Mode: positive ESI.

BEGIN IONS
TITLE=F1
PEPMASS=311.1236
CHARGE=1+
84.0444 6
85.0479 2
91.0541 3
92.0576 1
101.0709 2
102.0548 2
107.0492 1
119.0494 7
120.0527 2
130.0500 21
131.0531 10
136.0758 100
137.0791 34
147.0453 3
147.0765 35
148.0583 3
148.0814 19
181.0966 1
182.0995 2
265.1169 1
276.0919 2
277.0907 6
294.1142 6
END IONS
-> Tentatively tyrosylglutamic acid, NC(Cc1ccc(O)cc1)C(=O)NC(CCC(=O)O)C(=O)O or a related isomer (C14H18N2O6, [M+H]+). Likely class: Carboxylic acids and derivatives. Confidence 0.50. The spectrum may be mixed. tR 124 s. Collision energy 32.
Candidates for C14H18N2O6 [M+H]+, with the chance of each: 0.34 tyrosylglutamic acid, NC(Cc1ccc(O)cc1)C(=O)NC(CCC(=O)O)C(=O)O; 0.03 Glutamyltyrosine, NC(CCC(=O)NC(Cc1ccc(O)cc1)C(=O)O)C(=O)O; 0.63 something else
Peaks: 84.0444: C4H6NO+; 119.0494: C8H7O+; 130.0500: C5H8NO3+; 136.0758: C8H10NO+; 147.0765: C5H11N2O3+

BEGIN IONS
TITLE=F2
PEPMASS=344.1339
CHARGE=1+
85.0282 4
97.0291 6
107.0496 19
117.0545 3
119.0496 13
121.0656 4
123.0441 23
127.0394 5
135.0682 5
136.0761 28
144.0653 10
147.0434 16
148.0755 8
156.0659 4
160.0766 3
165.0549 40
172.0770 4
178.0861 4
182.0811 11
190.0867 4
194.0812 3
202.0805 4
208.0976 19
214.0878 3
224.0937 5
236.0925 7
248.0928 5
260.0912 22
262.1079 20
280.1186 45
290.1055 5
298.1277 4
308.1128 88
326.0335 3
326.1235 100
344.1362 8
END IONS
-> [M+H]+ of C15H21NO8; probably N-Fructosyl tyrosine, O=C(O)C(Cc1ccc(O)cc1)NCC1(O)OC(CO)C(O)C1O or a near isomer. Likely class: Carboxylic acids and derivatives. Confidence 0.81. tR 124 s. Collision energy 32.
Candidates for C15H21NO8 [M+H]+, with the chance of each: 0.18 N-(1-deoxy-fructopyranos-1-yl)-tyrosine betaine, O=C(O)C(Cc1ccc(O)cc1)NCC1(O)OCC(O)C(O)C1O; 0.17 N-Fructosyl tyrosine, O=C(O)C(Cc1ccc(O)cc1)NCC1(O)OC(CO)C(O)C1O; 0.03 O=C(O)C(Cc1ccc(O)cc1)NCC(=O)C(O)C(O)C(O)CO; 0.62 something else
Peaks: 85.0282: C4H5O2+; 97.0291: C5H5O2+; 107.0496: C7H7O+; 119.0496: C8H7O+; 121.0656: C8H9O+; 123.0441: C7H7O2+; 127.0394: C6H7O3+; 136.0761: C8H10NO+; 144.0653: C6H10NO3+; 147.0434: C9H7O2+; 148.0755: C9H10NO+; 165.0549: C9H9O3+; 178.0861: C10H12NO2+; 182.0811: C9H12NO3+; 190.0867: C11H12NO2+; 208.0976: C11H14NO3+; 236.0925: C12H14NO4+; 248.0928: C13H14NO4+ (loss of C2H8O4); 260.0912: C14H14NO4+ (loss of CH8O4); 262.1079: C14H16NO4+ (loss of CH6O4); 280.1186: C14H18NO5+ (loss of CH2O2 + H2O); 298.1277: C14H20NO6+ (loss of CH2O2); 308.1128: C15H18NO6+ (loss of 2 H2O); 326.1235: C15H20NO7+ (loss of H2O); 344.1362: precursor

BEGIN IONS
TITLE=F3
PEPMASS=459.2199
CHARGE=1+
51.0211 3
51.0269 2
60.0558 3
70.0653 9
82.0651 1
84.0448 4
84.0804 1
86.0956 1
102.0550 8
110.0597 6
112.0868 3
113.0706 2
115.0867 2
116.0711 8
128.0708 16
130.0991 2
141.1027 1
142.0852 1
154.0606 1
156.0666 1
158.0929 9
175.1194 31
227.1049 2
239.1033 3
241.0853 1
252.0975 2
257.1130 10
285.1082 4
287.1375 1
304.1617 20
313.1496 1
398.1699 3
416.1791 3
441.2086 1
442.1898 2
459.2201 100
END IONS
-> Likely formula C18H30N6O8 ([M+H]+, ion C18H31N6O8+). Confidence 0.88. tR 119 s. Collision energy 32.
Peaks: 70.0653: C4H8N+; 82.0651: C5H8N+; 84.0448: C4H6NO+; 102.0550: C4H8NO2+; 110.0597: C6H8NO+; 112.0868: C5H10N3+; 113.0706: C5H9N2O+; 115.0867: C5H11N2O+; 116.0711: C5H10NO2+; 128.0708: C6H10NO2+; 156.0666: C7H10NO3+; 158.0929: C6H12N3O2+; 175.1194: C6H15N4O2+; 227.1049: C11H11N6+; 252.0975: C11H14N3O4+; 257.1130: C11H17N2O5+; 285.1082: C12H17N2O6+; 304.1617: C11H22N5O5+; 416.1791: C16H26N5O8+ (loss of C2H5N); 441.2086: C18H29N6O7+ (loss of H2O); 459.2201: precursor

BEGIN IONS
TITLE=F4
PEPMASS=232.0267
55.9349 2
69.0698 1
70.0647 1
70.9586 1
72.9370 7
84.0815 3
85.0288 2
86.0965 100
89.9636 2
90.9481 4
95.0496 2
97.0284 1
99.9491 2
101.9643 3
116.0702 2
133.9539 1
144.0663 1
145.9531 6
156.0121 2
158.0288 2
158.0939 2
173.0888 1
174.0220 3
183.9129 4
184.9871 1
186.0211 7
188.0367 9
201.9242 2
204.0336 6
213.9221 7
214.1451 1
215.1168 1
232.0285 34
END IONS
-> Likely inorganic or metal-containing ion. Confidence 0.80. tR 118 s. Collision energy 32.

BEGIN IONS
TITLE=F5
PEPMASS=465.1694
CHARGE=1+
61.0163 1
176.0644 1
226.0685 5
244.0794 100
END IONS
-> [2M+Na]+ of C8H15NO6; best candidate, uncertain: N-Acetyl-D-Mannosamine, CC(=O)NC(C=O)C(O)C(O)C(O)CO. Likely class: Organooxygen compounds. This ion alone may not settle the call. Confidence 0.64. tR 119 s. Collision energy 32.
Peaks: 226.0685: C8H13NNaO5+; 244.0794: C8H15NNaO6+

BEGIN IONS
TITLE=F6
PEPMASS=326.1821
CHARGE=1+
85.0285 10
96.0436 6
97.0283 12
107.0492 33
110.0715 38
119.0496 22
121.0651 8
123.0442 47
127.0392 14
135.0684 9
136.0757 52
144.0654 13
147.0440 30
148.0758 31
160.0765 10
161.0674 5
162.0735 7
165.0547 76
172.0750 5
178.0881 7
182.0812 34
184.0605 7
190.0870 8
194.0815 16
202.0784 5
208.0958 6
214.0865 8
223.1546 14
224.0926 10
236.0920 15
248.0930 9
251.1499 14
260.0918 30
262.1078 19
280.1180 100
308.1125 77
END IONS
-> Ion formula C14H24N5O4+; adduct and structure open. Likely class: Polypeptides. This scan alone may not settle the call. Confidence 0.98. The spectrum may be mixed. tR 126 s. Collision energy 32.
Peaks: 85.0285: C4H5O2+; 96.0436: C5H6NO+; 97.0283: C5H5O2+; 107.0492: C7H7O+; 110.0715: C5H8N3+; 119.0496: C8H7O+; 121.0651: C8H9O+; 123.0442: C7H7O2+; 127.0392: C6H7O3+; 136.0757: C8H10NO+; 144.0654: C6H10NO3+; 147.0440: C9H7O2+; 148.0758: C9H10NO+; 160.0765: C10H10NO+; 161.0674: C4H9N4O3+; 165.0547: C9H9O3+; 172.0750: C11H10NO+; 182.0812: C9H12NO3+; 184.0605: C8H10NO4+; 190.0870: C11H12NO2+; 194.0815: C10H12NO3+; 223.1546: C11H19N4O+; 236.0920: C12H14NO4+ (loss of C2H10N4); 251.1499: C12H19N4O2+ (loss of C2H5NO2)

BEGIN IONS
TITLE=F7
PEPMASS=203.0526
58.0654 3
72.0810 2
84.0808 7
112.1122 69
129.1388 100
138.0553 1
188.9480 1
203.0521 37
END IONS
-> Unassigned. The spectrum may be mixed. tR 117 s. Collision energy 32.

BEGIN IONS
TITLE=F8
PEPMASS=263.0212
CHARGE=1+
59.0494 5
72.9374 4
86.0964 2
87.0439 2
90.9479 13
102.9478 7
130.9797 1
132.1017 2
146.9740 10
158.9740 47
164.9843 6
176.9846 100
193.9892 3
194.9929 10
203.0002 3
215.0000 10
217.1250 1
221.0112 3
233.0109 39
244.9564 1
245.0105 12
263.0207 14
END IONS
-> Reads as iron adduct ion (FeC9H14NO3Na+). Confidence 0.81. tR 123 s. Collision energy 32.

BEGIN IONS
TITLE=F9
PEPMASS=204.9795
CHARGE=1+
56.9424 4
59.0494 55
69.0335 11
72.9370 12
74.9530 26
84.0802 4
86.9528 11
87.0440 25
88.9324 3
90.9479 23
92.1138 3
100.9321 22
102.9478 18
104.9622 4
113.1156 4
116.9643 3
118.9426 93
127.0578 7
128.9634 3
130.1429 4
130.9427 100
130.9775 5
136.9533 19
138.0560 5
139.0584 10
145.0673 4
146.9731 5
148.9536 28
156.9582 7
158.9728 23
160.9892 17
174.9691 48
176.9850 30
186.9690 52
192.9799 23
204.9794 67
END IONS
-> Likely inorganic or metal-containing ion. Confidence 0.80. tR 123 s. Collision energy 32.

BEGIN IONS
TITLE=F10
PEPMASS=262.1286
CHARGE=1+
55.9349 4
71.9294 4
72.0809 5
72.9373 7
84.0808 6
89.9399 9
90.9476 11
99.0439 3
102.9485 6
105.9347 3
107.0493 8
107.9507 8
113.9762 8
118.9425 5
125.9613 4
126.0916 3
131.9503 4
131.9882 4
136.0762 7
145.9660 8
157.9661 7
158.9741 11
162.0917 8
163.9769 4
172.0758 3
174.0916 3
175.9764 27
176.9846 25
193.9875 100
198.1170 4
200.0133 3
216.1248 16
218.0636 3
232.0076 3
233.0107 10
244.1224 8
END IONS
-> Ion formula probably C11H20NO6+. Some main peaks are unassigned, so the spectrum may be mixed. The spectrum may be mixed. tR 122 s. Collision energy 32.

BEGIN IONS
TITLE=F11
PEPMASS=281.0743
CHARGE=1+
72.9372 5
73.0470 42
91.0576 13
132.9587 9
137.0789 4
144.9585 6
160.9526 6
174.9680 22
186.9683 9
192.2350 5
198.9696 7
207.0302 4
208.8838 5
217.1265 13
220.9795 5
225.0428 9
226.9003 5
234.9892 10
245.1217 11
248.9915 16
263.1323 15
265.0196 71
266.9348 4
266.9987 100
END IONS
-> Likely siloxane background ion. Confidence 0.95. The spectrum may be mixed. tR 126 s. Collision energy 32.

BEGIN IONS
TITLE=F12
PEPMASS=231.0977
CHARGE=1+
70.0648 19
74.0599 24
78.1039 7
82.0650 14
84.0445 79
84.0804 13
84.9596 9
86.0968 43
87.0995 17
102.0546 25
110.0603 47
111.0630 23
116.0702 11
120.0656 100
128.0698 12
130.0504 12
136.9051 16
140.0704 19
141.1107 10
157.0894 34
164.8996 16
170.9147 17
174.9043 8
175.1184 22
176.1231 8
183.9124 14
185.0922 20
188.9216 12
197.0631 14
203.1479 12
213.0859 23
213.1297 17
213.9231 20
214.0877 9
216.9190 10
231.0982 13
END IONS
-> Ion formula probably C9H15N2O5+. Possibly formed in the source. Confidence 0.55. The spectrum may be mixed. tR 125 s. Collision energy 32.
Peaks: 70.0648: C4H8N+; 74.0599: C3H8NO+; 82.0650: C5H8N+; 84.0445: C4H6NO+; 84.0804: C5H10N+; 86.0968: C5H12N+; 102.0546: C4H8NO2+; 110.0603: C6H8NO+; 116.0702: C5H10NO2+; 120.0656: C4H10NO3+; 128.0698: C6H10NO2+; 130.0504: C5H8NO3+; 140.0704: C7H10NO2+ (loss of C2H5NO3); 185.0922: C8H13N2O3+ (loss of CH2O2); 231.0982: precursor

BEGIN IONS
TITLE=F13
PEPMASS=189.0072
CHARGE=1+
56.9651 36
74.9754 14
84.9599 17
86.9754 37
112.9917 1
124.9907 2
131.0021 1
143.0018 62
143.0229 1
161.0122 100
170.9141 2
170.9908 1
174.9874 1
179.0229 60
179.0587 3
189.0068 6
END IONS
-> Reads as calcium adduct ion (CaC5H9O5+). Confidence 0.87. tR 123 s. Collision energy 32.

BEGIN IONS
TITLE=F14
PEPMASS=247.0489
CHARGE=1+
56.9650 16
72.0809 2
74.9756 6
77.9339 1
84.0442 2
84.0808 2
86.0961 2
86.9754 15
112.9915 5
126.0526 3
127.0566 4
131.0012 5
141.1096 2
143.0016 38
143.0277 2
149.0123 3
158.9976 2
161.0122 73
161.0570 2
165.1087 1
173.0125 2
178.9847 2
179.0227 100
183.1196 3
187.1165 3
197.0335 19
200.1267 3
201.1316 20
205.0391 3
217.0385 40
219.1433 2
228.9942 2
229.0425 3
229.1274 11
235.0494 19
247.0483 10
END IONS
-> Likely metal adduct ion. Confidence 0.79. tR 123 s. Collision energy 32.

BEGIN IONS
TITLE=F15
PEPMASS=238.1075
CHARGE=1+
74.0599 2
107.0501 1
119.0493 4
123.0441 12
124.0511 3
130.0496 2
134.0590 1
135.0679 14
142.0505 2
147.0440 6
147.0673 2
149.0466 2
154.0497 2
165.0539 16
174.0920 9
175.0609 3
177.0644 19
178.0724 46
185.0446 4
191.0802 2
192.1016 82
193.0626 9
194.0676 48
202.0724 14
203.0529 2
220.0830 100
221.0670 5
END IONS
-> Ion formula C12H16NO4+; adduct and structure open. The spectrum may be mixed. tR 129 s. Collision energy 32.

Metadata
Organism: Homo sapiens
Instrument: Thermo Q Exactive HF-X Orbitrap
Preparation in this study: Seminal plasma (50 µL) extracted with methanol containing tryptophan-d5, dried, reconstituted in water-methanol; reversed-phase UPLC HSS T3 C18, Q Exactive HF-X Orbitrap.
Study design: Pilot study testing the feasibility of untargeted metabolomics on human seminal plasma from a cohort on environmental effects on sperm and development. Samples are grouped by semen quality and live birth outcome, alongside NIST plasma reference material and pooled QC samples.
Material: seminal plasma
Clinical group: low semen quality
Birth outcome: Not-live birth
Title: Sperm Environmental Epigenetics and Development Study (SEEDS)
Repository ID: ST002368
